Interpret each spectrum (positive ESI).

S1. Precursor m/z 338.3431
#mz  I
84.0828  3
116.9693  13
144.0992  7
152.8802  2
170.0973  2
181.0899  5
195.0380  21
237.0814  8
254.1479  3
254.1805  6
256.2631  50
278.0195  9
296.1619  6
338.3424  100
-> Tentative composition C22H44NO+. A better scan would help confirm this. RT = 4.2 min

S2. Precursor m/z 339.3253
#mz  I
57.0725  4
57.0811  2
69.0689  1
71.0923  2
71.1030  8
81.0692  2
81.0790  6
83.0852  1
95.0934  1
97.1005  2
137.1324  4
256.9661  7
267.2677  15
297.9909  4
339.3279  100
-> Tentative composition C22H43O2+. RT = 4.9 min

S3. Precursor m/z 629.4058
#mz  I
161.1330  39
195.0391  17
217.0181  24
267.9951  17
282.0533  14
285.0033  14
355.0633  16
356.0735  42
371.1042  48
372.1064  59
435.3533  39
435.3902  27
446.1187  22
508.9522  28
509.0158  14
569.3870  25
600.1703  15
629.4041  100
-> Tentative composition C37H57O8+. A better scan would help confirm this. Much of the strong signal is not assigned to this ion. RT = 3.7 min

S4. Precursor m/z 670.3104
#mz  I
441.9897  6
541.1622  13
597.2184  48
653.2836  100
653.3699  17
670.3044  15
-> Precursor loses NH3 to 653.2836. Candidate ion formulas, none certain: C32H48NO14+, score 0.13. RT = 3.7 min

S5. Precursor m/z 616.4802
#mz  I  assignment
71.0881  2
101.0614  2
111.0460  4
129.0546  7  C6H9O3+
183.1009  3
201.1142  9
255.1958  9  C15H27O3+
273.2031  1
327.2525  33  C19H35O4+
329.1619  7  C16H25O7+
345.2632  4  C19H37O5+
437.2856  4
455.3008  15
473.3102  2
498.1536  3
557.1638  8
599.4553  41  C34H63O8+ (loss of NH3)
616.4781  100  precursor
-> Tentative composition C34H66NO8+. RT = 4.8 min.
Ranked candidates for C34H62O8 [M+NH4]+: CCCCCCCCCOC(=O)CCCCC(=O)OCCCCOC(=O)CCCCC(=O)OCCCCCCCCC (in silico), p=0.07 | CC(C)CCCCCCOC(=O)CCCCC(=O)OCCCCOC(=O)CCCCC(=O)OCCCCCCC(C)C (in silico), p=0.03 | none of these, p=0.90

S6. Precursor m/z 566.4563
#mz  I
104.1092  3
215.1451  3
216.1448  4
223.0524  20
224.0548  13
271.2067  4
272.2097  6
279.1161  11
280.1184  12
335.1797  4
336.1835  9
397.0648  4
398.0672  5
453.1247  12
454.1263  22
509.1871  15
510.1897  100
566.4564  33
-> Tentative composition C30H65NO6P+. RT = 4.7 min

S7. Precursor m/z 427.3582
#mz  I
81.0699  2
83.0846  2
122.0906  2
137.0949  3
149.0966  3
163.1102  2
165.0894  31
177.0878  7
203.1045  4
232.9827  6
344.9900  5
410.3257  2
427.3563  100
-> Ion C29H47O2+, likely [M+H]+ of C29H46O2; structure open. RT = 4.9 min

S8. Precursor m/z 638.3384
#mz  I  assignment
215.1429  4
223.0520  11  C11H12O3P+
271.2061  10  C19H27O+
279.1151  13  C15H20O3P+
335.1782  15  C19H28O3P+
397.0611  4  C17H19O7P2+
433.1541  3
453.1233  20  C21H27O7P2+
509.1863  55  C25H35O7P2+
565.2491  47  C29H43O7P2+ (loss of C4H11N)
619.3431  3
621.3122  100  C33H51O7P2+ (loss of NH3)
622.3683  3
638.3384  15  precursor
-> Tentative composition C33H54NO7P2+. RT = 4.7 min.
Ranked candidates for C33H50O7P2 [M+NH4]+: CC(C)(C)c1ccc(OP2OCC3(CO2)COP(=O)(Oc2ccc(C(C)(C)C)cc2C(C)(C)C)OC3)c(C(C)(C)C)c1, p=0.39 | none of these, p=0.61

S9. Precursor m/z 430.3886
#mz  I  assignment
71.0865  3  C5H11+
83.0872  2
109.1045  3
156.1425  3
174.1489  3  C9H20NO2+
195.0356  2
236.1269  2
297.2784  24  C19H37O2+
430.3886  100  precursor
-> Tentative composition C25H52NO4+. RT = 4.0 min

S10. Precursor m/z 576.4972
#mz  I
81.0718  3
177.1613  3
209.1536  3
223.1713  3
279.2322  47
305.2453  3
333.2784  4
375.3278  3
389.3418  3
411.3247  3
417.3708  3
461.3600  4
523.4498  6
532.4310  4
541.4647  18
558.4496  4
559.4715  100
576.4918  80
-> Precursor loses NH3 to 559.4715. Candidate ion formulas, none certain: C36H66NO4+, score 0.63. The first would be C36H62O4 as [M+NH4]+. If C36H66NO4+: assigned ions: 559.4715 C36H63O4+, 541.4647 C36H61O3+, 279.2322 C18H31O2+. RT = 3.9 min

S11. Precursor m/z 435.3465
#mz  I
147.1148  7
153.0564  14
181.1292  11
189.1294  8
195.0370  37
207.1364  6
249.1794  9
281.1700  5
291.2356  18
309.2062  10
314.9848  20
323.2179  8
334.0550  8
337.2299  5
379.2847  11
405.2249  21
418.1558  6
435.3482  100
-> Tentative composition C27H47O4+. A better scan would help confirm this. Much of the strong signal is not assigned to this ion. RT = 4.5 min

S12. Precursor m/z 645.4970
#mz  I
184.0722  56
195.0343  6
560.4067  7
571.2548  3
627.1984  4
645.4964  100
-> Composition C35H70N2O6P+; not identified further. A better scan would help confirm this. RT = 3.7 min

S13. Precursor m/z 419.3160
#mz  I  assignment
57.0725  8
71.0883  27
85.1046  18
121.0285  3
127.1485  19  C9H19+
149.0233  100  C8H5O3+
167.0334  5
195.0363  6
225.1125  3
225.1686  4
275.1651  34  C17H23O3+
293.1762  12  C17H25O4+
299.0094  6
314.9889  13
419.3144  77  precursor
-> Ion C26H43O4+, likely [M+H]+ of C26H42O4; structure open. Class: Benzene and substituted derivatives. A better scan would help confirm this. RT = 4.9 min.
Ranked candidates for C26H42O4 [M+H]+: Diisononyl phthalate, CC(C)CCCCCCOC(=O)c1ccccc1C(=O)OCCCCCCC(C)C, p=0.12 | bis(3,4,4-trimethylhexyl) benzene-1,2-dicarboxylate, CCC(C)(C)C(C)CCOC(=O)c1ccccc1C(=O)OCCC(C)C(C)(C)CC, p=0.07 | Dinonyl phthalate, CCCCCCCCCOC(=O)c1ccccc1C(=O)OCCCCCCCCC, p=0.07 | bis(4,6-dimethylheptyl) benzene-1,2-dicarboxylate, CC(C)CC(C)CCCOC(=O)c1ccccc1C(=O)OCCCC(C)CC(C)C, p=0.06 | Octyl decyl phthalate, CCCCCCCCCCOC(=O)c1ccccc1C(=O)OCCCCCCCC, p=0.06 | none of these, p=0.62

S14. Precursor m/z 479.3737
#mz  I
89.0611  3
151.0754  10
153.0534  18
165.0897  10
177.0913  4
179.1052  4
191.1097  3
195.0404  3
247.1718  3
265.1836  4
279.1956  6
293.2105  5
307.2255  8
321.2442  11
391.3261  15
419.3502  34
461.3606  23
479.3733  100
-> Composition C29H51O5+; not identified further. A better scan would help confirm this. RT = 4.1 min

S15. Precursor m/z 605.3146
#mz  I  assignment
195.0352  1
213.0672  2  C10H14O3P+
217.0175  43  C8H11O3P2+
225.0683  1
269.1327  2  C21H17+
308.9243  2
315.0871  2
335.1686  2
337.1967  2
399.1483  6  C19H29O5P2+
411.0464  34
411.0745  4
429.0397  1
549.1035  2
549.1242  4
587.0439  3
603.4092  2
605.3174  100  precursor
-> [M+H]+ of C33H50O6P2; best candidate, uncertain: Bis (2,4-di-tert-butylphenyl) pentaerythritol diphosphite, CC(C)(C)c1ccc(OP2OCC3(CO2)COP(Oc2ccc(C(C)(C)C)cc2C(C)(C)C)OC3)c(C(C)(C)C)c1. RT = 4.6 min.
Ranked candidates for C33H50O6P2 [M+H]+: Bis (2,4-di-tert-butylphenyl) pentaerythritol diphosphite, CC(C)(C)c1ccc(OP2OCC3(CO2)COP(Oc2ccc(C(C)(C)C)cc2C(C)(C)C)OC3)c(C(C)(C)C)c1, p=0.54 | none of these, p=0.46

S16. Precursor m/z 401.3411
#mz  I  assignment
81.0764  2
97.0676  3
119.0874  2
133.0991  1
149.0260  1
149.0959  4  C10H13O+
173.1312  1
175.1081  1
177.1275  4  C12H17O+
215.1443  1  C15H19O+
217.1617  1
229.1596  1  C16H21O+
239.1870  1
289.0707  4
341.0988  6
365.3177  4
383.3318  22  C27H43O+ (loss of H2O)
401.3419  100  precursor
-> Ion C27H45O2+, likely [M+H]+ of C27H44O2; structure open. Class: Steroids and steroid derivatives. RT = 3.8 min.
Ranked candidates for C27H44O2 [M+H]+: alfacalcidol, C=C1C(=CC=C2CCCC3(C)C2CCC3C(C)CCCC(C)C)CC(O)CC1O, p=0.27 | 7alpha-Hydroxy-4-cholesten-3-one, CC(C)CCCC(C)C1CCC2C3C(O)C=C4CC(=O)CCC4(C)C3CCC12C, p=0.08 | cholesta-5,7-dien-3beta,25-diol, CC(CCCC(C)(C)O)C1CCC2C3=CC=C4CC(O)CCC4(C)C3CCC21C, p=0.07 | 7-alpha-hydroxy-4-cholesten-3-one, CC(C)CCCC(C)C1CCC2C3C(O)CC4=CC(=O)CCC4(C)C3CCC12C, p=0.04 | none of these, p=0.54

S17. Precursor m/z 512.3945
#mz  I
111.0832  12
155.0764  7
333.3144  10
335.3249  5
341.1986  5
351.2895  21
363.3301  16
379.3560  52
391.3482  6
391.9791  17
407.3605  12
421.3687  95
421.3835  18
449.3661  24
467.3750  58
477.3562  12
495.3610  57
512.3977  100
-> Composition C29H54NO6+; not identified further. A better scan would help confirm this. RT = 3.8 min

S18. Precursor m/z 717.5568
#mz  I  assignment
184.0729  37  C5H15NO4P+
184.0943  2
185.0762  2
463.3300  14  C23H48N2O5P+
573.3936  2  C31H58O7P+
574.4039  3
619.4021  3
655.4164  3
657.3597  2
657.3817  3
657.4398  5
673.4037  2
682.4941  1
699.5046  4
699.5396  7
699.5798  3
700.5388  4
717.5552  100  precursor
-> Tentatively the lipid SM 34:2;O3 (C39H77N2O7P, [M+H]+). A better scan would help confirm this. RT = 4.3 min

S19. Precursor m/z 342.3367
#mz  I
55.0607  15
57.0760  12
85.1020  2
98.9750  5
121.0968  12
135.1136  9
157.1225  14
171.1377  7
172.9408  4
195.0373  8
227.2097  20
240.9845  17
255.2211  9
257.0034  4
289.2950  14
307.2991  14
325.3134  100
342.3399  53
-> Precursor loses H2O + NH3 to 307.2991. Fragments with one fitting formula: 121.0968 C4H13N2O2+. RT = 4.1 min

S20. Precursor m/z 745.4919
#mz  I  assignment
163.1122  4  C11H15O+
219.1741  100  C15H23O+
672.4050  3
728.4608  14
745.4905  85  precursor
-> [M+NH4]+ of C44H61N3O6; best candidate, uncertain: CC(C)(C)c1cc(Cn2c(=O)n(Cc3cc(C(C)(C)C)c(O)c(C(C)(C)C)c3)c(=O)n(Cc3cc(C(C)(C)C)c(O)c(C(C)(C)C)c3)c2=O)ccc1O. Class: Benzene and substituted derivatives. RT = 4.2 min.
Ranked candidates for C44H61N3O6 [M+NH4]+: CC(C)(C)c1cc(Cn2c(=O)n(Cc3cc(C(C)(C)C)c(O)c(C(C)(C)C)c3)c(=O)n(Cc3cc(C(C)(C)C)c(O)c(C(C)(C)C)c3)c2=O)ccc1O, p=0.67 | none of these, p=0.33

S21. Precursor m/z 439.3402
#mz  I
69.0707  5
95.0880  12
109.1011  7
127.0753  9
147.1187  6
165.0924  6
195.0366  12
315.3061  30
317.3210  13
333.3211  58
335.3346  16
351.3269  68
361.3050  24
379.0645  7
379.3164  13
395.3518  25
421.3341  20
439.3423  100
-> Precursor loses CO2 to 395.3518. Fragments with one fitting formula: 109.1011 C8H13+, 69.0707 C5H9+. RT = 4.0 min

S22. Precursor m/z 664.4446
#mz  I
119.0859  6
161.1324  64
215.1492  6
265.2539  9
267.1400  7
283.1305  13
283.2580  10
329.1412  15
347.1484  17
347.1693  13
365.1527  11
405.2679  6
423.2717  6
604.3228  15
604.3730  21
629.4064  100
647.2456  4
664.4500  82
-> Precursor loses H2O + NH3 to 629.4064. Fragments with one fitting formula: 161.1324 C12H17+, 119.0859 C9H11+. RT = 3.7 min

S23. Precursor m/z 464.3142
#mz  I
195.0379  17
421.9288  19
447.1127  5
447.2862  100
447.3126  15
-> Candidate ion formulas, none certain: C23H47NO6P+, score 0.50; C25H42N3O5+, score 0.14. RT = 3.7 min

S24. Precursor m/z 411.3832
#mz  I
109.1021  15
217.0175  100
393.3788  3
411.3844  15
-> Tentative composition C26H51O3+. Much of the strong signal is not assigned to this ion. RT = 4.6 min

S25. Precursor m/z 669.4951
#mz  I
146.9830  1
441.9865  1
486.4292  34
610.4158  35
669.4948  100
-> Tentative composition C35H71N2NaO6P+. A better scan would help confirm this. RT = 4.4 min

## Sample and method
Species named by the depositors: Homo sapiens/Rattus norvegicus
Study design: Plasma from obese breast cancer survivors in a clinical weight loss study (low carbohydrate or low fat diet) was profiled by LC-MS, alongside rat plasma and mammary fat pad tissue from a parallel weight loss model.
Run details: method: QTOF positive mode
Title: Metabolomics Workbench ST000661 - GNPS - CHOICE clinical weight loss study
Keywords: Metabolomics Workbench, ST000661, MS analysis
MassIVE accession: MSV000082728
